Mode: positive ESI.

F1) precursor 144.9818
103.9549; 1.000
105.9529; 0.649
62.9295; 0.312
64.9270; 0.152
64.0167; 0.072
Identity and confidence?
Likely inorganic or metal-containing ion. (p = 0.80). It comes off at 2133 s.

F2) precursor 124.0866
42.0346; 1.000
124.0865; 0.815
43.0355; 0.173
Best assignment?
Ion formula probably C6H10N3+. The call may need more than this one scan. (p = 0.72). It comes off at 2210 s.
Peaks: 124.0865: precursor; 42.0346: C2H4N+ (loss of C4H6N2)
Possible structures for C6H9N3 [M+H]+ (probability): 3,3'-Iminobispropanenitrile, N#CCCNCCC#N, p=0.31; 2,5-dimethylpyrimidin-4-amine, Cc1ncc(C)c(N)n1, p=0.05; other, p=0.64

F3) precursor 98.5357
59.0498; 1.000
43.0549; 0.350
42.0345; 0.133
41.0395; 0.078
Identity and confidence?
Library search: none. No confident formula. It comes off at 488 s.

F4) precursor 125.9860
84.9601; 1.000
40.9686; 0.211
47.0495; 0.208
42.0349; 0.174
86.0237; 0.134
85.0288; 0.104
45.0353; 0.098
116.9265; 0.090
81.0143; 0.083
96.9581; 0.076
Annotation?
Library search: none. No confident formula. It comes off at 53 s.

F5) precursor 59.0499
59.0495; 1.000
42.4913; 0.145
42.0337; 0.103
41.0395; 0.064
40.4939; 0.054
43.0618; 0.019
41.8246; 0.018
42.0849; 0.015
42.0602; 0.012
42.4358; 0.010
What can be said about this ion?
Ion formula probably C3H7O+. It comes off at 495 s.

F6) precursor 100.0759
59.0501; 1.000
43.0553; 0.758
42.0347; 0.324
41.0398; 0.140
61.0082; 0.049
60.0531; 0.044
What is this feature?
Ion formula probably C5H10NO+. The call may need more than this one scan. (p = 0.70). It comes off at 1123 s.
Peaks: 59.0501: C3H7O+ (loss of C2H3N); 42.0347: C2H4N+ (loss of C3H6O)

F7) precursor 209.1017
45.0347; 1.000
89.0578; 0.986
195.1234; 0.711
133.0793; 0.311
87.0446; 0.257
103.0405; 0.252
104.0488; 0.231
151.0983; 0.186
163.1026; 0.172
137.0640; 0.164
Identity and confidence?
Ion formula C8H17O6+; adduct and structure open. This scan alone may not settle the call. Some main peaks are unassigned, so the spectrum may be mixed. It comes off at 1120 s.

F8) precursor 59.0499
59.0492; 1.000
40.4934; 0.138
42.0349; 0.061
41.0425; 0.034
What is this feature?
Ion formula probably C3H7O+. It comes off at 1046 s.

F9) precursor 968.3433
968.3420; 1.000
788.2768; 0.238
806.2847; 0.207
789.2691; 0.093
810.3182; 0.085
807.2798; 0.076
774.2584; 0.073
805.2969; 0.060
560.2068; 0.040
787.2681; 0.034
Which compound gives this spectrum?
Ion formula probably C53H55NNaO15+. (p = 0.59). It comes off at 1528 s.
Peaks: 968.3420: precursor; 810.3182: C47H49NNaO10+; 788.2768: C47H43NNaO9+
Possible structures for C53H55NO15 [M+Na]+ (probability): CC(=O)Oc1cc(CO)c2c3c1C=Cc1cccc(c1)CC(O)CCC(N)C#CCc1c(OC4OC(C)C(O)C(O)(O)C4O)c(Cc4cccc(C5(O)CCCCC5)c4C=O)c(O)c(c1C3=O)C2=O, p=0.13; other, p=0.87

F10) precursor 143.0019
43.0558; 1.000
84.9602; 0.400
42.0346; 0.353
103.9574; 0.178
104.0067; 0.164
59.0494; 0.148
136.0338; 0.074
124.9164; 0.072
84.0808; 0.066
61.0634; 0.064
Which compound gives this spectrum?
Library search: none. No confident formula. Low-mass fragments fit 42.0346 C2H4N+. It comes off at 527 s.

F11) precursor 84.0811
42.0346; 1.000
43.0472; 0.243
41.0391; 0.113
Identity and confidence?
C5H10N+; most likely C5H9N as [M+H]+. No structure assigned. (p = 0.85). It comes off at 1602 s.
Peaks: 42.0346: C2H4N+ (loss of C3H6); 41.0391: C3H5+ (loss of C2H5N)
Possible structures for C5H9N [M+H]+ (probability): Isovaleronitrile, CC(C)CC#N, p=0.15; other, p=0.85

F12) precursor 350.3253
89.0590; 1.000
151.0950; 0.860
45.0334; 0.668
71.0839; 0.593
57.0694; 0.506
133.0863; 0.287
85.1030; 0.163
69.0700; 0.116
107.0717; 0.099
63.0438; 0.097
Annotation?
Tentatively 2-[2-(2-tridecoxyethoxy)ethoxy]ethanol, CCCCCCCCCCCCCOCCOCCOCCO or a related isomer (C19H40O4, [M+NH4]+). (p = 0.55). It comes off at 2094 s.
Peaks: 151.0950: C6H15O4+; 69.0700: C5H9+; 63.0438: C2H7O2+; 57.0694: C4H9+; 45.0334: C2H5O+
Possible structures for C19H40O4 [M+NH4]+ (probability): 2-[2-(2-tridecoxyethoxy)ethoxy]ethanol, CCCCCCCCCCCCCOCCOCCOCCO, p=0.55; 2-[2-[2-(11-methyldodecoxy)ethoxy]ethoxy]ethanol, CC(C)CCCCCCCCCCOCCOCCOCCO, p=0.07; other, p=0.38

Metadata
Sample origin: Fraxinus excelsior
Instrument: 6520 Q-TOF LC/MS (Agilent)
Material: leaf
Genotype: tree genotype E
Extract: 80% methanol
Health: low susceptibility to ash dieback (tolerant)
Study: MetaboLights MTBLS372 - GNPS Metabolomic profiling of Fraxinus excelsior genotypes tolerant or susceptible to ash dieback disease reveals changes in iridoid glycosides
Keywords: Fraxinus excelsior
Repository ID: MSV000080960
